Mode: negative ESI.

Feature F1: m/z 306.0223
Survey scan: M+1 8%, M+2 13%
41.998 9 CNO-
54.036 18 C3H4N-
59.014 22 C2H3O2-
61.987 8
64.951 23 HS2-
70.031 41 C3H4NO-
86.007 44 C3H4NS-
98.023 100 C4H4NO2-
102.000 41
113.018 27 C4H5N2S-
114.018 75 C4H4NO3-
120.015 11
125.034 52 C5H5N2O2-
131.048 12 C4H7N2O3-
132.009 62
132.021 8
141.109 8
148.008 86 C4H6NO3S-
159.016 21
183.130 5
ID: Best ion formula, uncertain: C9H12N3O5S2-. Retention time: 321 s. CE 30.

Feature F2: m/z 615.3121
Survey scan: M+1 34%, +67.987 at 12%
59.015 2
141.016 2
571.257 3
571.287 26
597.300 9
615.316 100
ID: Formula candidates: C29H47N2O12- (score 0.43, explains 100%). Mass differences fit H2O to 597.300. By mass alone: 59.015 C2H3O2-. Retention time: 321 s. CE 30.

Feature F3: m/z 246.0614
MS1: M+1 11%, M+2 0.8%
42.000 100 CNO-
43.019 15 C2H3O-
45.036 23 C2H5O-
54.035 14 C3H4N-
59.016 21
84.044 59 C4H6NO-
128.037 8
ID: Best ion formula, uncertain: C9H12NO7-. A better scan would help confirm this. Retention time: 322 s. CE 30.
Structure candidates for C9H13NO7 [M-H]-, most likely first: N(2)-Succinylglutamate, O=C(O)CCC(=O)NC(CCC(=O)O)C(=O)O 0.24 | 3-amino-4-oxohexane-1,3,5-tricarboxylic acid, CC(C(=O)O)C(=O)C(N)(CCC(=O)O)C(=O)O 0.03 | something else 0.73

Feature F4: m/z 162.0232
45.993 9
48.976 31 HOS-
59.017 5
60.019 5
61.990 100
ID: Best ion formula, uncertain: C5H8NO3S-. Retention time: 323 s. CE 30.

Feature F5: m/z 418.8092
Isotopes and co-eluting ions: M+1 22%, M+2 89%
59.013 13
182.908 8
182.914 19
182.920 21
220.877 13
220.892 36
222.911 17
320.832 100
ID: Mass differences fit H3PO4 to 320.832. By mass alone: 59.013 C2H3O2-. Retention time: 323 s. CE 30.

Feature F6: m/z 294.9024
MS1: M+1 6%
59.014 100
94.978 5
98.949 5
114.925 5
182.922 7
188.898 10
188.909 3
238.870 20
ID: Formula candidates: C8H5BrClO5- (score 0.10, explains 70%). By mass alone: 59.014 C2H3O2-. Retention time: 326 s. CE 30.

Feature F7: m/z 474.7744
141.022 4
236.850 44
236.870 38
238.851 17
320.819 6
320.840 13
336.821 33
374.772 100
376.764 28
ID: Likely inorganic or metal-containing ion. A better scan would help confirm this. Retention time: 326 s. CE 30.

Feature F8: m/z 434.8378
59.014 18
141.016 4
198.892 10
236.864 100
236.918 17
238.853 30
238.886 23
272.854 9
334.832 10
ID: Likely inorganic or metal-containing ion. Retention time: 327 s. CE 30.

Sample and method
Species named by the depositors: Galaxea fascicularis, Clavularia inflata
Mass spectrometer: ABI Sciex 6600 TripleTOF
Sample: material: whole coral holobiont; treatment: control (27 °C); time: 72 h; method: HILIC, negative mode; chromatography: HILIC; ACQUITY UPLC BEH Amide (100 x 2.1mm,1.7um)
Project: Lineage-Specific Thermal Tolerance Mechanisms in Stony and Soft Corals: Insights from Photophysiology and Metabolomics
Repository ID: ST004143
